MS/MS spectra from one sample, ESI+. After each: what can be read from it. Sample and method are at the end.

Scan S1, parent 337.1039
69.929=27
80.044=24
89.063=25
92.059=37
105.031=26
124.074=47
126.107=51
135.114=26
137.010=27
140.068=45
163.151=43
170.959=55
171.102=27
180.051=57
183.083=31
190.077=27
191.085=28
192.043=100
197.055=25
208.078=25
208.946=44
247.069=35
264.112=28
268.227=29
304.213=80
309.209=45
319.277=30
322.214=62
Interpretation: No annotation. Elutes at 29.4 min. Energy setting: 15.

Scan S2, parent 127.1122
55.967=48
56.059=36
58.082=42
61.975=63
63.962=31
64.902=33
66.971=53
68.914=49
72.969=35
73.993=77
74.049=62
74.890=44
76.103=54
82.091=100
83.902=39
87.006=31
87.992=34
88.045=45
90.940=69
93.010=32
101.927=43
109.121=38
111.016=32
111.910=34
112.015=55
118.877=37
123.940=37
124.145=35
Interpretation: Neutral losses: CH3NO to 82.091. Elutes at 29.4 min. Energy setting: 15.

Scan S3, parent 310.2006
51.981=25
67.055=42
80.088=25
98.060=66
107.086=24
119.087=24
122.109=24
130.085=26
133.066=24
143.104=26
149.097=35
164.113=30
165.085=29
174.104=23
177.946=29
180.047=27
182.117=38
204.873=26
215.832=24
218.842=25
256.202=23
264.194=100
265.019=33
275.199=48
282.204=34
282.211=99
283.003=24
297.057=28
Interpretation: Best ion formula, uncertain: C17H28NO4+. Elutes at 29.5 min. Energy setting: 15.

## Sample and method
Mass spectrometer: Waters SYNAPT G2-S
